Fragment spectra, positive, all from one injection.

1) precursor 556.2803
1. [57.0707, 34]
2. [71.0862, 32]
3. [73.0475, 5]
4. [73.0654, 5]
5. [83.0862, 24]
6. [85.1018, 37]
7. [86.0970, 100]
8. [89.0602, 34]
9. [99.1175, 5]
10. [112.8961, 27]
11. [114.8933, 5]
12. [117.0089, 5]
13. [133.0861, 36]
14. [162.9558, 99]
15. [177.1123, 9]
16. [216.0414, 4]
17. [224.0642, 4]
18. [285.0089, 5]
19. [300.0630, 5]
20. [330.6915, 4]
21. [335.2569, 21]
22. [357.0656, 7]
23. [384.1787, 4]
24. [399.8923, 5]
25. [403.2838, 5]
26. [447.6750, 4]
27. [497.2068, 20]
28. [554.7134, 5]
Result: By mass alone: 133.0861 C6H13O3+, 89.0602 C4H9O2+, 86.0970 C5H12N+, 85.1018 C6H13+, 83.0862 C6H11+, 71.0862 C5H11+. Formula candidates: C29H44NNaO6P+ 0.09. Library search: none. Elutes at 731 s.

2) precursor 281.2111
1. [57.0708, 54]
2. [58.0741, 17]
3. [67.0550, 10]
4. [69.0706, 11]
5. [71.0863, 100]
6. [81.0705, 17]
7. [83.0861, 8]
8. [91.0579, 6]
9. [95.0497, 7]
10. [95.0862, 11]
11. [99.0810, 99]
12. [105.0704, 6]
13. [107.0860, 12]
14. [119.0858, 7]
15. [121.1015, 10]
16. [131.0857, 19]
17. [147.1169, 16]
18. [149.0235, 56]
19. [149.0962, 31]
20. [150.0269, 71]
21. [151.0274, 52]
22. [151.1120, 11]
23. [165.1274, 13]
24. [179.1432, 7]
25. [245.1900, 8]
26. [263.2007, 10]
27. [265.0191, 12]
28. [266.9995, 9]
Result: A weak lead: FA 17:3;O, C17H28O3, [M+H]+. Elutes at 705 s.

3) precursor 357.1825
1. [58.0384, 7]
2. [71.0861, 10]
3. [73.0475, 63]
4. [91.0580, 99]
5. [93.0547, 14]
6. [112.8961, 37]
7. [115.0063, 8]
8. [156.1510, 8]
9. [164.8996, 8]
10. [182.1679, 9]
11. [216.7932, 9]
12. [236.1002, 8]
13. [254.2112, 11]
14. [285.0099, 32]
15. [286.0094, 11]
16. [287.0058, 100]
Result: By mass alone: 93.0547 C3H9O3+, 71.0861 C5H11+. No formula scored well. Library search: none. Elutes at 767 s.

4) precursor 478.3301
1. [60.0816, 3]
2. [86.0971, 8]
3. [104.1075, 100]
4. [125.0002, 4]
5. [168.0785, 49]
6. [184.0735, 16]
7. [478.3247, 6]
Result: Likely the lipid LPC O-16:2 (C24H48NO6P, [M+H]+). Elutes at 745 s.

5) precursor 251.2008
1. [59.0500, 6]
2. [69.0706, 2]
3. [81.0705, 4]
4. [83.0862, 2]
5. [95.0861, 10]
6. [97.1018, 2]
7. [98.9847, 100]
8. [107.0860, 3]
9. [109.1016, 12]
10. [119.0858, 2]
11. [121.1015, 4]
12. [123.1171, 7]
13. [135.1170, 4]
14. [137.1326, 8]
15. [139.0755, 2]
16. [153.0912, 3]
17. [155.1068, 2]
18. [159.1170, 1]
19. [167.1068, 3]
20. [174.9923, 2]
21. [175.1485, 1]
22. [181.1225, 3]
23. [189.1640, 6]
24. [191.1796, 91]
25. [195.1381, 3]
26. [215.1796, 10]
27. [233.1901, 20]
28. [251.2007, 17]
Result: Precursor loses H2O to 233.1901, C2H4O2 to 191.1796. The ion is C16H27O2+. Class: Naphthofurans. Elutes at 714 s.

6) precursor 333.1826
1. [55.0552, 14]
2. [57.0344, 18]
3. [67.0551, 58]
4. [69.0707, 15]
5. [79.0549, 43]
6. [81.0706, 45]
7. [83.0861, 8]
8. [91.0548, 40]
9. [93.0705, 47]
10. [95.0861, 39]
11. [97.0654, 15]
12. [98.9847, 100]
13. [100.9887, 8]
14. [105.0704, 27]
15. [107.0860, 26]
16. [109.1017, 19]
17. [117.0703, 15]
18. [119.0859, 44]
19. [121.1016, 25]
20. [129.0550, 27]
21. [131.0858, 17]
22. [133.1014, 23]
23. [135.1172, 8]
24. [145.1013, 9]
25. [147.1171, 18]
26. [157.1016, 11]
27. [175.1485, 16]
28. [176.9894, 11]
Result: By mass alone: 129.0550 C6H9O3+, 119.0859 C9H11+, 105.0704 C8H9+, 95.0861 C7H11+, 93.0705 C7H9+, 91.0548 C7H7+, 81.0706 C6H9+, 79.0549 C6H7+. No formula scored well. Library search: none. Elutes at 715 s.

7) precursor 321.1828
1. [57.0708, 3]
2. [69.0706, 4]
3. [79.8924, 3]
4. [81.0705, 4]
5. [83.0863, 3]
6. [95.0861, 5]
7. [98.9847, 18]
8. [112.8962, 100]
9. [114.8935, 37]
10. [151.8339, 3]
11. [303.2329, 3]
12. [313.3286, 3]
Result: Best ion formula, uncertain: C20H26NaO2+. Another ion of the same compound would help confirm this. Much of the strong signal is not assigned to this ion. Elutes at 712 s.

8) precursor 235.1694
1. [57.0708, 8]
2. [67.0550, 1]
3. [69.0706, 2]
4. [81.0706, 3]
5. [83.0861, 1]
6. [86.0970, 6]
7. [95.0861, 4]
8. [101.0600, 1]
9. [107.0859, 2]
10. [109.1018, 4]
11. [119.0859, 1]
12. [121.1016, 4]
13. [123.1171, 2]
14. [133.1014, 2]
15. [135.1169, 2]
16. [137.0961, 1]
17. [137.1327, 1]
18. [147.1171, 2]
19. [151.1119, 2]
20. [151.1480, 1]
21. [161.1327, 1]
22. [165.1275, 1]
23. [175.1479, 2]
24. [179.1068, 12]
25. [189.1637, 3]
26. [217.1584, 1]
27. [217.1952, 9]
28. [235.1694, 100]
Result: Precursor loses CH2O2 to 189.1637, C4H8 to 179.1068, C2H4O2 to 175.1479. By mass alone: 147.1171 C11H15+, 135.1169 C10H15+, 133.1014 C10H13+, 121.1016 C9H13+, 109.1018 C8H13+, 95.0861 C7H11+, 86.0970 C5H12N+, 81.0706 C6H9+. No formula scored well. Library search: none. Elutes at 764 s.

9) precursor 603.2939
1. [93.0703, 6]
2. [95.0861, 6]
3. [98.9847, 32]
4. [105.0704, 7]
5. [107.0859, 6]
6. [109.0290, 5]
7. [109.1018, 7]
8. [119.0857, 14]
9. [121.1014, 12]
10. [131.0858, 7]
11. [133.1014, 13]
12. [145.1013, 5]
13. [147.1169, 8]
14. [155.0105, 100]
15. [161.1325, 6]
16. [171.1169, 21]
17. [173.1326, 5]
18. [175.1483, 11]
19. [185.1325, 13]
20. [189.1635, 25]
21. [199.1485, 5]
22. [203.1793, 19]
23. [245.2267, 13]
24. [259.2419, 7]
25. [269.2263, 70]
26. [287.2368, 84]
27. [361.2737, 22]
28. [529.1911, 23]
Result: Best ion formula, uncertain: C29H48O11P+. Elutes at 754 s.

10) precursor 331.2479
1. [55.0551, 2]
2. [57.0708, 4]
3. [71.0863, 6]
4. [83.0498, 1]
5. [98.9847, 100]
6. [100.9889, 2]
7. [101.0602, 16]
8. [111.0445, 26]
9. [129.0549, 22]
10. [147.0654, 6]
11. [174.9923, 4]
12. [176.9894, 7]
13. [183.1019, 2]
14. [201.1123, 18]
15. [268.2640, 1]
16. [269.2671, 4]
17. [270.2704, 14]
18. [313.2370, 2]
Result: Best ion formula, uncertain: C18H35O5+. Much of the strong signal is not assigned to this ion. Elutes at 711 s.

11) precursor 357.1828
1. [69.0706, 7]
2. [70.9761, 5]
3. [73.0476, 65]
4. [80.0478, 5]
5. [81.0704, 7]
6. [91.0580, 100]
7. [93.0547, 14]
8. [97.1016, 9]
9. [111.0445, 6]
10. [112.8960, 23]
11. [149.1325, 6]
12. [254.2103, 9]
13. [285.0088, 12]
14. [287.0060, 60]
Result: By mass alone: 149.1325 C11H17+, 111.0445 C6H7O2+, 97.1016 C7H13+, 93.0547 C3H9O3+, 81.0704 C6H9+, 69.0706 C5H9+. No formula scored well. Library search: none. Elutes at 735 s.

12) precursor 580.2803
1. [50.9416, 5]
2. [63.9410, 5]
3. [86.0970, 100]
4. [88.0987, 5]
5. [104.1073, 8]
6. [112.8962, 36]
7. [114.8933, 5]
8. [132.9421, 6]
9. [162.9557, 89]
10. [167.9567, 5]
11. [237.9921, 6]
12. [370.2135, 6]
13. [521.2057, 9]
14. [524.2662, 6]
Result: A weak lead: LPC 20:5, C28H48NO7P, [M+K]+. Elutes at 738 s.

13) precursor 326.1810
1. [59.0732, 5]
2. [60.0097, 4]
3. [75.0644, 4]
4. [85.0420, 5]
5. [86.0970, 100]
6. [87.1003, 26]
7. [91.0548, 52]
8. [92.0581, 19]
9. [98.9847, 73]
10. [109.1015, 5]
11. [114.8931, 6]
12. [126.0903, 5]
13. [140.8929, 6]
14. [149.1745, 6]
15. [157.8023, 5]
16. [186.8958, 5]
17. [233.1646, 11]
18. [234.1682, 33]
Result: By mass alone: 109.1015 C8H13+, 91.0548 C7H7+, 86.0970 C5H12N+. No formula scored well. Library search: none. Elutes at 761 s.

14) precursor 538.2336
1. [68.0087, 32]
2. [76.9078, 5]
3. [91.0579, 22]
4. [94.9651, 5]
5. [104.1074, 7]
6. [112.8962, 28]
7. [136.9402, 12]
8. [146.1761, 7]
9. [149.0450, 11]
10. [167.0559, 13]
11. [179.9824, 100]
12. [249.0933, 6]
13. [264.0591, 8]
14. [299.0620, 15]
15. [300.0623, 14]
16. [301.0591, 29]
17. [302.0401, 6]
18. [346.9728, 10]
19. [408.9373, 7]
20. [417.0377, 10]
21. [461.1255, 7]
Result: The ion is C25H42KNO7P+. Another ion of the same compound would help confirm this. Elutes at 747 s.

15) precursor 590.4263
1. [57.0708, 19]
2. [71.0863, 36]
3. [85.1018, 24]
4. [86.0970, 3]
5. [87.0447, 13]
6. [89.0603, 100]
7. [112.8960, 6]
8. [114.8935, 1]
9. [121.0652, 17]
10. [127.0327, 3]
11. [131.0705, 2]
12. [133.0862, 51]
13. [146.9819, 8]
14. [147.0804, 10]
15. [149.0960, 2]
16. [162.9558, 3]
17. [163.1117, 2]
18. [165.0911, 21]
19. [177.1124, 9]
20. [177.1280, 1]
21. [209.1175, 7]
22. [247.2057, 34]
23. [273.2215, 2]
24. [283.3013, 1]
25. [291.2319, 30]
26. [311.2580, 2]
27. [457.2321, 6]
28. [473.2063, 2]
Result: [M+NH4]+ of C31H56O9; a weak lead is CCCCCCCCCc1ccc(OCCOCCOCCOCCOCCOCCOCCOCCO)cc1 or something close to it. Class: Phenol ethers. Elutes at 744 s.
Ranked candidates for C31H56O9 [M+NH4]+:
CCCCCCCCCc1ccc(OCCOCCOCCOCCOCCOCCOCCOCCO)cc1 0.42
CCCCCCC(C)(C)c1ccc(OCCOCCOCCOCCOCCOCCOCCOCCO)cc1 0.07
CCC(C)CCC(CC)c1ccc(OCCOCCOCCOCCOCCOCCOCCOCCO)cc1 0.03
none of these 0.48

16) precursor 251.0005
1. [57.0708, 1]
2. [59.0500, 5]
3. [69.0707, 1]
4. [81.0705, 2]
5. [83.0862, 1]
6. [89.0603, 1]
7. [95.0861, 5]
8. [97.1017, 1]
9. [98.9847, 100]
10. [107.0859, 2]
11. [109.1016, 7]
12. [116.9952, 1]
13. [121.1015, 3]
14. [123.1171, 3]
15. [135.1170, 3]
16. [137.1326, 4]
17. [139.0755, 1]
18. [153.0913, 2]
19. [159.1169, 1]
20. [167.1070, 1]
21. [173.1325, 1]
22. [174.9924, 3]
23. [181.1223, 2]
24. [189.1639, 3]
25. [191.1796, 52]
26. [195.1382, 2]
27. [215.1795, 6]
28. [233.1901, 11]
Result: No formula scored well. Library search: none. Elutes at 718 s.

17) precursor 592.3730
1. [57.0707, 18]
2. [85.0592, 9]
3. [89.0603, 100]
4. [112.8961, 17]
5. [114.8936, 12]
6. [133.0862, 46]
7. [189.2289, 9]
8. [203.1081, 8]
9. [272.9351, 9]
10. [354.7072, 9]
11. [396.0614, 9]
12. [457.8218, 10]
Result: [M+NH4]+ of C26H54O11S; a weak lead is CCCCCCCCCCCCOCCOCCOCCOCCOCCOCCOCCOS(=O)(=O)O or something close to it. Elutes at 725 s.
Ranked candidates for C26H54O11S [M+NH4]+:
CCCCCCCCCCCCOCCOCCOCCOCCOCCOCCOCCOS(=O)(=O)O 0.64
none of these 0.36

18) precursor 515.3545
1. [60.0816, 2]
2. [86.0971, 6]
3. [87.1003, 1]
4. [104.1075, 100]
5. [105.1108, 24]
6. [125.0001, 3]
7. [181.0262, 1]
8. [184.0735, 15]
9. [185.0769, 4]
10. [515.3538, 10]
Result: By mass alone: 104.1075 C5H14NO+, 86.0971 C5H12N+. No formula scored well. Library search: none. Elutes at 718 s.

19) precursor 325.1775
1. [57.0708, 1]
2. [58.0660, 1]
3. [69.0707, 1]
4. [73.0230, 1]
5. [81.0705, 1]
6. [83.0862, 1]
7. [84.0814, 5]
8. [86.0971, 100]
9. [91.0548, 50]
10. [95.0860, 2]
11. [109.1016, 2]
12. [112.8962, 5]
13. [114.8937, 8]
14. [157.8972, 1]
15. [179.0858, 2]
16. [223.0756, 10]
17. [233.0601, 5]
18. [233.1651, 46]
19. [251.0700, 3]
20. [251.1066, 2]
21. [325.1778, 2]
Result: By mass alone: 91.0548 C7H7+, 86.0971 C5H12N+. No formula scored well. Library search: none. Elutes at 761 s.

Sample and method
Species named by the depositors: Bathymodiolus antarcticus|1684310
MS platform: Q Exactive
Preparation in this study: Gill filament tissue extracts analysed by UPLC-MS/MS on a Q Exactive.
Study design: Spatial metabolomics of deep-sea mussel gill tissue hosting intracellular symbiotic bacteria. The UPLC-MS/MS assay profiles gill filament extracts from several Bathymodiolus and related mussel species, alongside blanks.
Sample: material: gill filament
Project: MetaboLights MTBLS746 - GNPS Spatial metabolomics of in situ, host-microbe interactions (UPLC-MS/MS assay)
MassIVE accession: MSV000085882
